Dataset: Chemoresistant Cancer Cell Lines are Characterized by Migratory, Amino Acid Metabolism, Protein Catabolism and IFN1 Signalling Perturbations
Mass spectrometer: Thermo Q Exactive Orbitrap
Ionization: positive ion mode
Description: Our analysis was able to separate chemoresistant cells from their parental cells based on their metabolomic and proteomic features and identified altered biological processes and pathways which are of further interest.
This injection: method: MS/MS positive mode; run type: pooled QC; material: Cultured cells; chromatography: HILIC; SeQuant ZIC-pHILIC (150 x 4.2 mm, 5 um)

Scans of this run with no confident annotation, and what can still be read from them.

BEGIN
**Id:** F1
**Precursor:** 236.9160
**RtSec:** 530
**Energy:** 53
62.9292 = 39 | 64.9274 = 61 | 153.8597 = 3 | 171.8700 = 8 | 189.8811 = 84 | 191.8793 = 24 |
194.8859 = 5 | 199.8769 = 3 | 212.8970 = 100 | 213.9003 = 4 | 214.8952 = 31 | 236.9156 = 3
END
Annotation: Likely inorganic or metal-containing ion.

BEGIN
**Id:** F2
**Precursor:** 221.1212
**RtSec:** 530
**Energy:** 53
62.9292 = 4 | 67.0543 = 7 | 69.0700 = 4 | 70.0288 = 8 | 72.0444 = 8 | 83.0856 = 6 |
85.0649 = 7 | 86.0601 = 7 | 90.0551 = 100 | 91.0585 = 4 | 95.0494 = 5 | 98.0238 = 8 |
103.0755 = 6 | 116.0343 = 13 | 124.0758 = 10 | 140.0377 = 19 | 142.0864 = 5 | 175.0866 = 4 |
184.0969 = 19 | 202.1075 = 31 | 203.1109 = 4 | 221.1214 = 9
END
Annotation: [M+H]+ of C9H17NO5, probably pantothenic acid, CC(C)(CO)C(O)C(=O)NCCC(=O)O. What was isolated is the M+1 isotope of that ion.

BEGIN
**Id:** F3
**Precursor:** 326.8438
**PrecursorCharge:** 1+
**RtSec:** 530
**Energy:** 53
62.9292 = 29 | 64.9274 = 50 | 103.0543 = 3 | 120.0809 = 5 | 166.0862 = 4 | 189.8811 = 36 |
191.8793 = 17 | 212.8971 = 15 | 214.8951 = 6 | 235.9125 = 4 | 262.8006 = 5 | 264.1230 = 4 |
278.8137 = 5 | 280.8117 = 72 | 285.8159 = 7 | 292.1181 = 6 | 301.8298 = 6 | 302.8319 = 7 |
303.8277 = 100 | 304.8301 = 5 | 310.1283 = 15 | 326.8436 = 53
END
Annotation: Likely inorganic or metal-containing ion.

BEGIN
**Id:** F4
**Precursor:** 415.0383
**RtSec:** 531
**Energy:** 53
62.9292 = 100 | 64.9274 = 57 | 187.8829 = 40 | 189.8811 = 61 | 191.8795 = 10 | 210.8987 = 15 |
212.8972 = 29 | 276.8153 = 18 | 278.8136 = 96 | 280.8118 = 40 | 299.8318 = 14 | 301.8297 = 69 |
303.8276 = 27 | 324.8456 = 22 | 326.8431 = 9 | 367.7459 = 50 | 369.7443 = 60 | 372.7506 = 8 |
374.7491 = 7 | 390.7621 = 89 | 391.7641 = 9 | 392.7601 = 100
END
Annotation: Likely inorganic or metal-containing ion. The spectrum may be mixed.

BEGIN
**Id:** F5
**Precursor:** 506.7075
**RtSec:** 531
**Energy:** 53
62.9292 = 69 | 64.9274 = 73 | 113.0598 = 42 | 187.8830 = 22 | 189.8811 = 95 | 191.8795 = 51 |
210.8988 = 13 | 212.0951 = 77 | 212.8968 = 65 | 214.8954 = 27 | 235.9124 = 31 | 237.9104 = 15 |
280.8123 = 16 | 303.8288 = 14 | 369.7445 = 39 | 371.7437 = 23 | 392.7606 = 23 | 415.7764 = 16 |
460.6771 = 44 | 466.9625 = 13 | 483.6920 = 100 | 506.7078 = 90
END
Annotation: Likely inorganic or metal-containing ion.

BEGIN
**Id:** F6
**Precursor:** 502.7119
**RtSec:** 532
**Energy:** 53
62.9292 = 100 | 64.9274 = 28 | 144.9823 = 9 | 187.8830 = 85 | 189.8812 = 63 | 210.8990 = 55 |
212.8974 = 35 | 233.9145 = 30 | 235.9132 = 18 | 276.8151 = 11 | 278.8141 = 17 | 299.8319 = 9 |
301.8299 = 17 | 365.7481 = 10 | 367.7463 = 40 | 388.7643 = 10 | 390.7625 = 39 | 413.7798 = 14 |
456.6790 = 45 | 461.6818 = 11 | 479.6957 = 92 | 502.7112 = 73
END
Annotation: Likely inorganic or metal-containing ion.

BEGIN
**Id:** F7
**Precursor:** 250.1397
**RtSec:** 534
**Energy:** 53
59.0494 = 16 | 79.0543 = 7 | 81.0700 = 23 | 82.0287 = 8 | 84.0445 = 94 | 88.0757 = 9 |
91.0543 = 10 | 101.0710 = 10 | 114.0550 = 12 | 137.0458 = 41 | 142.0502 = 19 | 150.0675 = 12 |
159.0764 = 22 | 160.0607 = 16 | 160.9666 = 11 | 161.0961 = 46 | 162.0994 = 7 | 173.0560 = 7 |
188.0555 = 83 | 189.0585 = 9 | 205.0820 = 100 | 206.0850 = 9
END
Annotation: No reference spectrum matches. No formula scored well. Precursor loses C2H7N to 205.0820, C3H9NO2 to 159.0764. Fragments with one fitting formula: 160.0607 C6H10NO4+, 159.0764 C6H11N2O3+, 142.0502 C6H8NO3+, 137.0458 C5H5N4O+, 114.0550 C5H8NO2+, 101.0710 C4H9N2O+, 88.0757 C4H10NO+, 84.0445 C4H6NO+, 82.0287 C4H4NO+, 81.0700 C6H9+, 79.0543 C6H7+, 59.0494 C3H7O+.

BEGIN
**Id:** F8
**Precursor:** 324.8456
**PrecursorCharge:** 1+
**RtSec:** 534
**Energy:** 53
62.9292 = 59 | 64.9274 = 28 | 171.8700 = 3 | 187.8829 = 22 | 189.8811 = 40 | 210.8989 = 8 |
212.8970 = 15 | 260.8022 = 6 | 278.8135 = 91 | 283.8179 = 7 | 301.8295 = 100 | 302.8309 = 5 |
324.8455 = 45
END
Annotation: Likely inorganic or metal-containing ion.

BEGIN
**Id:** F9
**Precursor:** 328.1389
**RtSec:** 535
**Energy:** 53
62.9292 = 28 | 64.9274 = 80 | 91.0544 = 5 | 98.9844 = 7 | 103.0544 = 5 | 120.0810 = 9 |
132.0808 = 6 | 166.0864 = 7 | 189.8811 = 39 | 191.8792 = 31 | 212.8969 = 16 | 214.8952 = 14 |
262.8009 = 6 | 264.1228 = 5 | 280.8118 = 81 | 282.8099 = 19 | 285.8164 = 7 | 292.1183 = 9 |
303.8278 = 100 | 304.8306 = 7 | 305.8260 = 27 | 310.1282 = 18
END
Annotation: Best ion formula, uncertain: C15H22NO7+. The call may need more than this one scan. Some main peaks are unassigned, so the spectrum may be mixed. The spectrum may be mixed.

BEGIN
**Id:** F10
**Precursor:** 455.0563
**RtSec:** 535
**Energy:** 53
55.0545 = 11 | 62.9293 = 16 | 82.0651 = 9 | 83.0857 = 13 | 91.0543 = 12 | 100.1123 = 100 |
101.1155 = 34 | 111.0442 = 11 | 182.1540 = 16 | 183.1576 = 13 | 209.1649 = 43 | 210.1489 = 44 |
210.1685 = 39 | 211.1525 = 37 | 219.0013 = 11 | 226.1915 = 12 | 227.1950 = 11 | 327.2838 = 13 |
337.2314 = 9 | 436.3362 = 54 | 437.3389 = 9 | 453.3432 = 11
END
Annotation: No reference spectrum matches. No formula scored well. Fragments with one fitting formula: 111.0442 C6H7O2+, 100.1123 C6H14N+, 91.0543 C7H7+, 83.0857 C6H11+, 82.0651 C5H8N+, 55.0545 C4H7+. The spectrum may be mixed.

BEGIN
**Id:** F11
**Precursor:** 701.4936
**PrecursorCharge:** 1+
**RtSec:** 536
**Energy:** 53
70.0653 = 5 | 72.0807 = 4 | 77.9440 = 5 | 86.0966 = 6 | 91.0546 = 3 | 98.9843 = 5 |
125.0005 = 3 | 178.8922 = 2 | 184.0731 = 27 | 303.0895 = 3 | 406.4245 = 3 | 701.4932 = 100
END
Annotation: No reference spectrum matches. No formula scored well. Fragments with one fitting formula: 91.0546 C7H7+, 86.0966 C5H12N+, 72.0807 C4H10N+, 70.0653 C4H8N+.

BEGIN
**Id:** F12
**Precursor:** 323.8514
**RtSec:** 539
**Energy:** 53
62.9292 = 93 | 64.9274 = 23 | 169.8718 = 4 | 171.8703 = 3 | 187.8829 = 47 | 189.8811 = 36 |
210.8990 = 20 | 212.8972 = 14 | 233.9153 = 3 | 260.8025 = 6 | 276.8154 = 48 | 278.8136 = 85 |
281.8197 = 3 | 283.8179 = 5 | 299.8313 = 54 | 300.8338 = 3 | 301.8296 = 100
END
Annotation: Likely inorganic or metal-containing ion.

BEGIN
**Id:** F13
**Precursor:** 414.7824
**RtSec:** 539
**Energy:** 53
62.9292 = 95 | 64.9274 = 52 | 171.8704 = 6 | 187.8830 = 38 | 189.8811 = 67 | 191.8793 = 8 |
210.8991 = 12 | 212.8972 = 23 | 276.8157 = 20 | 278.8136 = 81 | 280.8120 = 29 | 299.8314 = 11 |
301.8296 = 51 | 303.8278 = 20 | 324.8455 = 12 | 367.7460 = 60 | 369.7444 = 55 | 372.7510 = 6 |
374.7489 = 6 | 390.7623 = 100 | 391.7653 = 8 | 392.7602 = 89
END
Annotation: Likely inorganic or metal-containing ion.

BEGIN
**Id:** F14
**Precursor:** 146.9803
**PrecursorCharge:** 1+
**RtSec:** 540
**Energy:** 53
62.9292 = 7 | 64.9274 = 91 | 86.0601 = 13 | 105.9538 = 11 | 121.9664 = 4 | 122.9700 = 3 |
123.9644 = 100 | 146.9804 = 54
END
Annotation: Likely inorganic or metal-containing ion.

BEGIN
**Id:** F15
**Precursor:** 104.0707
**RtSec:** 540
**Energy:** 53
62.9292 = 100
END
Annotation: Best ion formula, uncertain: C4H10NO2+. The call may need more than this one scan. Some main peaks are unassigned, so the spectrum may be mixed. The spectrum may be mixed.

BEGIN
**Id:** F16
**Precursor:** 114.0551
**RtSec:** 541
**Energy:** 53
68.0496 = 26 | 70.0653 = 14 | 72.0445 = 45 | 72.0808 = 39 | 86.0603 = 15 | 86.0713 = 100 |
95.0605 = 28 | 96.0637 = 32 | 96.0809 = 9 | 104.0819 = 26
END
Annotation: C5H8NO2+; most likely C5H7NO2 as [M+H]+. No structure assigned. The spectrum may be mixed.

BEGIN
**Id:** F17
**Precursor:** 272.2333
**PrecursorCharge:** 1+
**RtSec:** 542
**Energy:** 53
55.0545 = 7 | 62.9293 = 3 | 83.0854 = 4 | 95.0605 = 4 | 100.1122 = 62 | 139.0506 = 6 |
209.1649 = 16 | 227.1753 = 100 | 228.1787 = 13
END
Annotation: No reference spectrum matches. Formula candidates: C14H30N3O2+ (69% of fragment height). Top candidate: [M+H]+ of C14H29N3O2. If C14H30N3O2+: fragment formulas: 227.1753 C12H23N2O2+, 209.1649 C12H21N2O+, 100.1122 C6H14N+, 83.0854 C6H11+, 55.0545 C4H7+. Precursor loses C2H7N to 227.1753.

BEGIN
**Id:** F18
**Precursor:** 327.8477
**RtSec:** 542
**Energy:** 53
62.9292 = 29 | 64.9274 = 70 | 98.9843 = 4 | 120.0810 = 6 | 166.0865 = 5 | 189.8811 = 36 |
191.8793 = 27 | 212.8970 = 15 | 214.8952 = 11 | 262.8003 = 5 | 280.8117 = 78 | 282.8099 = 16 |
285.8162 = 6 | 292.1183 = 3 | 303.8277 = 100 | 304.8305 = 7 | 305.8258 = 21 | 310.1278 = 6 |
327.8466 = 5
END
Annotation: Likely inorganic or metal-containing ion. The spectrum may be mixed.

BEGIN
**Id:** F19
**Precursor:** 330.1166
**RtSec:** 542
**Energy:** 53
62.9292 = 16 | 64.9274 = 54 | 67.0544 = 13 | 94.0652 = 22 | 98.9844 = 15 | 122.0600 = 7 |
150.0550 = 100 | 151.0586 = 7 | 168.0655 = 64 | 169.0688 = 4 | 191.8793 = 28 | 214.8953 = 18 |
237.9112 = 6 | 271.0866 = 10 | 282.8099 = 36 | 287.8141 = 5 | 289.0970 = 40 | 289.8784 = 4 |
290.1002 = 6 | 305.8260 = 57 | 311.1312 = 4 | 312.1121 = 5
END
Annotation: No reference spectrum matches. No formula scored well. Fragments with one fitting formula: 168.0655 C8H10NO3+, 122.0600 C7H8NO+, 94.0652 C6H8N+, 67.0544 C5H7+.

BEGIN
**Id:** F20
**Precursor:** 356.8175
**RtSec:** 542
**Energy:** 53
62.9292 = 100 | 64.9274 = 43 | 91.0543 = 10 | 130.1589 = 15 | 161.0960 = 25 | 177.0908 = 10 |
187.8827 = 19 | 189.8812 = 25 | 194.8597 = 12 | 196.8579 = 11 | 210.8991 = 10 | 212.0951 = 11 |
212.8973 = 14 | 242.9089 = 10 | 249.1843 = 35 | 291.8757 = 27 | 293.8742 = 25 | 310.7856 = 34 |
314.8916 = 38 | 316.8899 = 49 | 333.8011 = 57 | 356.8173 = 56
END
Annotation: Likely inorganic or metal-containing ion. The spectrum may be mixed.

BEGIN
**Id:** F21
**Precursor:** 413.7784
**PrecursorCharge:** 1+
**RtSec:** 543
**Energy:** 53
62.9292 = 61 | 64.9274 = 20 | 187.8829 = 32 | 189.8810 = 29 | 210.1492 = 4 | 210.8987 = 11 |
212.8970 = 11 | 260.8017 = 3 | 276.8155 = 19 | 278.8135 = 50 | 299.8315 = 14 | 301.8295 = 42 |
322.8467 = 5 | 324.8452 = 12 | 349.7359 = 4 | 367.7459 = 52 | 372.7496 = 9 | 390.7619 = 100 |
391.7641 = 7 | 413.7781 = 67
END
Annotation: Likely inorganic or metal-containing ion.

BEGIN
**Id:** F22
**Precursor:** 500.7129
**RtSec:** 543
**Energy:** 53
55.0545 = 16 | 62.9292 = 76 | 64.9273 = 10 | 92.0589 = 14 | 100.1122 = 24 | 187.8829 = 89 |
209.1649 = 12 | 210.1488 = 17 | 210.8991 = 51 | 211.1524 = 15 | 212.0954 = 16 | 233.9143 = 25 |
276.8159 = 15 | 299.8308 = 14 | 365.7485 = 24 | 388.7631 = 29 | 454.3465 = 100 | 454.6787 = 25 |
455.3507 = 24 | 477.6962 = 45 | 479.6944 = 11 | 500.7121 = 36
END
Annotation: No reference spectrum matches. No formula scored well. Fragments with one fitting formula: 100.1122 C6H14N+, 55.0545 C4H7+.
